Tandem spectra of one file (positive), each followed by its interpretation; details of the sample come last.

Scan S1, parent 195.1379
57.070 | 83 [C4H9+]
72.938 | 15
93.070 | 15 [C7H9+]
95.086 | 37 [C7H11+]
107.086 | 19 [C8H11+ (C4H8O2 lost)]
109.101 | 100 [C8H13+ (C4H6O2 lost)]
111.081 | 52 [C7H11O+ (C5H8O lost)]
113.964 | 83
125.096 | 34 [C8H13O+ (C4H6O lost)]
131.974 | 50
135.044 | 32
138.066 | 26
139.076 | 27 [C8H11O2+ (C4H8 lost)]
148.977 | 16
149.133 | 63 [C11H17+ (CH2O2 lost)]
151.148 | 18 [C11H19+ (CO2 lost)]
167.143 | 52 [C11H19O+ (CO lost)]
195.138 | 19 [C12H19O2+ precursor]
Ion C12H19O2+, likely [M+H]+ of C12H18O2; structure open. Estimated probability 0.72. Elutes at 4.8 min.

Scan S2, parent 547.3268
83.086 | 2
91.929 | 2
126.091 | 2
133.065 | 7 [C9H9O+]
133.970 | 2
180.103 | 3
255.150 | 100 [C16H19N2O+]
256.153 | 11
271.145 | 3
280.119 | 2
362.224 | 4
422.244 | 100 [C25H32N3O3+]
423.248 | 15
547.326 | 27 [C32H43N4O4+ precursor]
Ion C32H43N4O4+, likely [M+H]+ of C32H42N4O4; structure open. Class: Tetrapyrroles and derivatives. Estimated probability 0.79. Elutes at 4.8 min.

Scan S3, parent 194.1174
57.070 | 2
58.066 | 18 [C3H8N+]
107.049 | 1
109.102 | 2
109.959 | 7
111.968 | 2
130.967 | 3
135.044 | 67 [C8H7O2+ (C3H9N lost)]
136.048 | 3
138.067 | 6
148.977 | 5
170.914 | 3
170.943 | 2
188.924 | 12
194.118 | 100 [C11H16NO2+ precursor]
[M]+ of C11H16NO2; best candidate, uncertain: (4-carboxyphenyl)methyl-trimethylazanium, C[N+](C)(C)Cc1ccc(C(=O)O)cc1. This scan alone may not settle the call. Estimated probability 0.62. Elutes at 4.8 min.
Structure candidates for C11H16NO2 [M]+, most likely first: (4-carboxyphenyl)methyl-trimethylazanium, C[N+](C)(C)Cc1ccc(C(=O)O)cc1 0.62; (3-carboxyphenyl)methyl-trimethylazanium, C[N+](C)(C)Cc1cccc(C(=O)O)c1 0.03; something else 0.35

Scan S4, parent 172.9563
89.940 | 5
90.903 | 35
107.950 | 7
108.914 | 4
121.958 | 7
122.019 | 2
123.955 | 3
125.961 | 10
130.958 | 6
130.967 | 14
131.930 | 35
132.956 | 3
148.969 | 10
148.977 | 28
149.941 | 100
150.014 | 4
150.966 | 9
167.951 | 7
Likely inorganic or metal-containing ion. Estimated probability 0.80. Elutes at 4.8 min.

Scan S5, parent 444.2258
95.086 | 2
99.055 | 4 [C4H7N2O+]
125.071 | 3
130.065 | 14 [C9H8N+]
137.072 | 16 [C7H9N2O+]
148.074 | 33 [C7H11NNaO+]
149.096 | 2
184.075 | 3
199.171 | 2
202.084 | 100 [C10H13NNaO2+]
203.087 | 2
288.121 | 3
315.168 | 47 [C16H24N2NaO3+]
316.170 | 4
327.168 | 21 [C17H24N2NaO3+]
426.228 | 3
427.230 | 3
444.226 | 92 [C25H31N3NaO3+ precursor]
Ion formula probably C25H31N3NaO3+. Estimated probability 0.89. Elutes at 4.9 min.

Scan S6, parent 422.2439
108.081 | 2
130.065 | 100 [C9H8N+]
131.068 | 7
168.102 | 27 [C9H14NO2+]
180.102 | 19 [C10H14NO2+]
293.186 | 18 [C16H25N2O3+]
296.148 | 3
Ion C25H32N3O3+, likely [M+H]+ of C25H31N3O3; structure open. Estimated probability 0.90. Elutes at 4.9 min.

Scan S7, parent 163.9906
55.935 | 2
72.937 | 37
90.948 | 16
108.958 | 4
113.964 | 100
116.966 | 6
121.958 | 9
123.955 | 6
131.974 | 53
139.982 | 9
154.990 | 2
Likely inorganic or metal-containing ion. Estimated probability 0.80. Elutes at 5.0 min.

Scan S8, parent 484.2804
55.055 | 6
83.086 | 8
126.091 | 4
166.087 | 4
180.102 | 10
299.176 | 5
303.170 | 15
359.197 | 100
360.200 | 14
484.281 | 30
Tentative formulas, best first: C27H38N3O5+ (score 0.39, explains 86%). By mass alone: 83.086 C6H11+, 55.055 C4H7+. Elutes at 5.1 min.

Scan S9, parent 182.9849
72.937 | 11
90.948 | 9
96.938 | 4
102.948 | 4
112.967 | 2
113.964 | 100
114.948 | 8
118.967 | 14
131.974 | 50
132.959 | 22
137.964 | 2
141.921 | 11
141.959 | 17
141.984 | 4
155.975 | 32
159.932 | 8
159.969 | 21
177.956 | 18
Likely inorganic or metal-containing ion. Estimated probability 0.80. Elutes at 5.1 min.

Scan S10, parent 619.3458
148.073 | 25 [C7H11NNaO+]
184.074 | 3
202.084 | 92 [C10H13NNaO2+]
203.087 | 5
315.168 | 100
316.171 | 8
327.168 | 21
619.346 | 3 [C33H48N4NaO6+ precursor]
[M+Na]+ of C33H48N4O6, probably Stercobilinogen, CCC1C(=O)NC(Cc2[nH]c(Cc3[nH]c(CC4NC(=O)C(C)C4CC)c(C)c3CCC(=O)O)c(CCC(=O)O)c2C)C1C. Estimated probability 0.77. Elutes at 5.2 min.
Structure candidates for C33H48N4O6 [M+Na]+, most likely first: Stercobilinogen, CCC1C(=O)NC(Cc2[nH]c(Cc3[nH]c(CC4NC(=O)C(C)C4CC)c(C)c3CCC(=O)O)c(CCC(=O)O)c2C)C1C 0.77; something else 0.23

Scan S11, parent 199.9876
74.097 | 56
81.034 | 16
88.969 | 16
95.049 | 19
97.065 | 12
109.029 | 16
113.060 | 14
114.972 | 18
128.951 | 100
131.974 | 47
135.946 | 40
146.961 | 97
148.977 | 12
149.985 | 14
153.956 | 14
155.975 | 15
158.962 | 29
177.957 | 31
Likely inorganic or metal-containing ion. Estimated probability 0.80. Elutes at 5.2 min.

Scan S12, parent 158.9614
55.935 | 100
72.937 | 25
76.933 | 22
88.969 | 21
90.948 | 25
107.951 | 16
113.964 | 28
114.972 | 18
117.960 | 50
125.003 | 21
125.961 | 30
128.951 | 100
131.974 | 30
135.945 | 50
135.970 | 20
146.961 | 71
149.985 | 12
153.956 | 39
Likely inorganic or metal-containing ion. Estimated probability 0.80. Elutes at 5.2 min.

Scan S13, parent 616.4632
57.034 | 5 [C3H5O+]
59.050 | 100 [C3H7O+]
115.076 | 3
117.091 | 46 [C6H13O2+]
141.894 | 2
175.133 | 12 [C9H19O3+]
225.264 | 3
252.812 | 3
283.195 | 3
408.091 | 3
510.255 | 3
[M+NH4]+ of C30H62O11, probably PPG (10), CC(O)COC(C)COC(C)COC(C)COC(C)COC(C)COC(C)COC(C)COC(C)COC(C)CO. Class: Organooxygen compounds. Estimated probability 0.81. Elutes at 5.2 min.
Structure candidates for C30H62O11 [M+NH4]+, most likely first: PPG (10), CC(O)COC(C)COC(C)COC(C)COC(C)COC(C)COC(C)COC(C)COC(C)COC(C)CO 0.81; CC(O)COC(C)COC(C)COC(C)COC(C)COCC(C)OCC(C)OCC(C)OCC(C)OCC(C)O 0.06; something else 0.13

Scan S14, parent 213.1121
73.065 | 88 [C4H9O+]
81.034 | 13 [C5H5O+]
88.076 | 13
95.049 | 6 [C6H7O+]
97.065 | 21 [C6H9O+]
109.029 | 23 [C6H5O2+]
124.052 | 18 [C7H8O2+•]
125.060 | 12 [C7H9O2+ (C4H8O2 lost)]
130.959 | 7
131.930 | 30
139.039 | 55 [C7H7O3+ (C4H10O lost)]
140.047 | 5
141.055 | 100 [C7H9O3+ (C4H8O lost)]
145.043 | 12
148.969 | 38
149.941 | 84
167.952 | 6
213.112 | 86 [C11H17O4+ precursor]
Ion C11H17O4+, likely [M+H]+ of C11H16O4; structure open. This scan alone may not settle the call. Estimated probability 0.79. Elutes at 5.2 min.

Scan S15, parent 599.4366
57.034 | 8 [C3H5O+]
59.050 | 100 [C3H7O+]
72.017 | 3
96.950 | 3
117.091 | 32 [C6H13O2+]
147.115 | 3
180.102 | 44
181.105 | 14
209.069 | 3
273.712 | 3
522.752 | 4
[M+H]+ of C30H62O11; best candidate, uncertain: PPG (10), CC(O)COC(C)COC(C)COC(C)COC(C)COC(C)COC(C)COC(C)COC(C)COC(C)CO. Class: Organooxygen compounds. This scan alone may not settle the call. Estimated probability 0.54. Elutes at 5.3 min.
Structure candidates for C30H62O11 [M+H]+, most likely first: PPG (10), CC(O)COC(C)COC(C)COC(C)COC(C)COC(C)COC(C)COC(C)COC(C)COC(C)CO 0.54; something else 0.46

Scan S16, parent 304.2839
56.050 | 11 [C3H6N+]
57.070 | 21 [C4H9+]
58.066 | 8 [C3H8N+]
71.086 | 21 [C5H11+]
74.060 | 23 [C3H8NO+]
81.070 | 10 [C6H9+]
84.960 | 8
90.976 | 6
107.086 | 7 [C8H11+]
122.081 | 60 [C4H12NO3+]
147.933 | 5
180.102 | 100
182.118 | 33
208.884 | 9
226.895 | 10
233.974 | 6
253.882 | 6
304.283 | 82 [C17H38NO3+ precursor]
Ion formula probably C17H38NO3+. This scan alone may not settle the call. Estimated probability 0.87. Elutes at 5.3 min.

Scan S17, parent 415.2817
52.923 | 5
95.086 | 11 [C7H11+]
107.085 | 5 [C8H11+]
119.086 | 26 [C9H11+]
122.150 | 5
132.117 | 5
159.118 | 7 [C12H15+]
194.127 | 6
209.809 | 6
215.180 | 7 [C16H23+]
415.282 | 100 [C24H40NaO4+ precursor]
Ion C24H40NaO4+, likely [M+Na]+ of C24H40O4; structure open. Estimated probability 0.70. Elutes at 5.3 min.
Structure candidates for C24H40O4 [M+Na]+, most likely first: Deoxycholic acid, CC(CCC(=O)O)C1CCC2C3CCC4CC(O)CCC4(C)C3CC(O)C12C 0.30; ChenoDeoxyCholic acid, CC(CCC(=O)O)C1CCC2C3C(O)CC4CC(O)CCC4(C)C3CCC12C 0.04; Hyodeoxycholic acid, CC(CCC(=O)O)C1CCC2C3CC(O)C4CC(O)CCC4(C)C3CCC12C 0.04; something else 0.62

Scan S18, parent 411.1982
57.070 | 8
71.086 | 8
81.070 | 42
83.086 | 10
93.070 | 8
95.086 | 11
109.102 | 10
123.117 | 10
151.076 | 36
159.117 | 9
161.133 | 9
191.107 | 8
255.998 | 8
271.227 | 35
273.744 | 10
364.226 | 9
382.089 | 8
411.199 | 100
Tentative formulas, best first: C17H35N2O5S2+ (score 0.15, explains 79%). By mass alone: 161.133 C12H17+, 159.117 C12H15+, 123.117 C9H15+, 109.102 C8H13+, 95.086 C7H11+, 93.070 C7H9+, 83.086 C6H11+, 81.070 C6H9+, 71.086 C5H11+, 57.070 C4H9+. Elutes at 5.3 min.

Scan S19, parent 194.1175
58.066 | 18 [C3H8N+]
107.049 | 3 [C7H7O+ (C4H9NO lost)]
108.961 | 1
109.959 | 8
111.968 | 6
129.979 | 3
130.967 | 5
135.044 | 59 [C8H7O2+ (C3H9N lost)]
135.117 | 1
138.067 | 5
142.978 | 1
148.977 | 9
153.948 | 1
170.914 | 3
170.944 | 5
170.973 | 3
188.925 | 11
194.118 | 100 [C11H16NO2+ precursor]
Ion formula C11H16NO2+; adduct and structure open. This scan alone may not settle the call. Estimated probability 0.98. Elutes at 5.3 min.
Structure candidates for C11H16NO2 [M]+, most likely first: (4-carboxyphenyl)methyl-trimethylazanium, C[N+](C)(C)Cc1ccc(C(=O)O)cc1 0.30; something else 0.70

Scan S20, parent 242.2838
51.918 | 1
57.070 | 22 [C4H9+]
71.086 | 26 [C5H11+]
81.070 | 2
84.960 | 9
85.101 | 2 [C6H13+]
102.970 | 2
130.159 | 10 [C8H20N+]
135.117 | 2
147.117 | 2
158.114 | 2
161.133 | 2
208.884 | 4
210.164 | 2
225.165 | 3
231.900 | 3
237.908 | 4
242.284 | 100 [C16H36N+ precursor]
Ion formula C16H36N+; adduct and structure open. Class: Organonitrogen compounds. This scan alone may not settle the call. Estimated probability 0.98. Elutes at 5.3 min.

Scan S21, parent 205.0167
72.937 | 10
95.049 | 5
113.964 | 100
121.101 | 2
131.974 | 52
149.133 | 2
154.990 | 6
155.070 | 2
Likely inorganic or metal-containing ion. Estimated probability 0.80. Elutes at 5.3 min.

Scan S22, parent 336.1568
56.050 | 3
81.070 | 3
123.117 | 12 [C9H15+]
124.112 | 31 [C8H14N+]
136.053 | 100 [C5H11ClNO+]
162.069 | 4
242.139 | 3
336.159 | 16 [C15H27ClNO5+ precursor]
Ion formula probably C15H27ClNO5+. Estimated probability 0.50. Elutes at 5.4 min.
Structure candidates for C15H26ClNO5 [M+H]+, most likely first: CC1(C)CC(OC(=O)CCC(=O)O)CC(C)(C)N1OCCCl (in silico) 0.15; something else 0.85

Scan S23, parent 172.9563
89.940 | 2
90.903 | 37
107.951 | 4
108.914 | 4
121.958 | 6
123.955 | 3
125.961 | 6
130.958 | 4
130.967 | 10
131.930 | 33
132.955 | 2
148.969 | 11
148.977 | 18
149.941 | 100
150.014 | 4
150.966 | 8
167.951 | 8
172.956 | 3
Likely inorganic or metal-containing ion. Estimated probability 0.80. Elutes at 5.5 min.

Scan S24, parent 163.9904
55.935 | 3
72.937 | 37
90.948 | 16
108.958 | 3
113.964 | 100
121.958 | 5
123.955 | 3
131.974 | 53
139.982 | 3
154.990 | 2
Likely inorganic or metal-containing ion. Estimated probability 0.80. Elutes at 5.5 min.

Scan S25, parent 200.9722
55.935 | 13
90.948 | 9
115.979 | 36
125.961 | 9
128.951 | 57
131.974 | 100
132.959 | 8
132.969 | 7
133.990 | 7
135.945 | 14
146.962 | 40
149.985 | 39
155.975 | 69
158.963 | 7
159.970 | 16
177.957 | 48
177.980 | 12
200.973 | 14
Likely inorganic or metal-containing ion. This scan alone may not settle the call. Estimated probability 0.78. Elutes at 5.6 min.

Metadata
Species: Homo sapiens
Acquired on: Q Exactive
Preparation in this study: Swabs extracted with 100% water, 50% or 90% ethanol, or 50% or 90% methanol; C18 reversed-phase UHPLC, Q Exactive, positive mode LC-MS/MS.
Method: C18 RP-UHPLC Q Exactive positive
Material: feces
Title: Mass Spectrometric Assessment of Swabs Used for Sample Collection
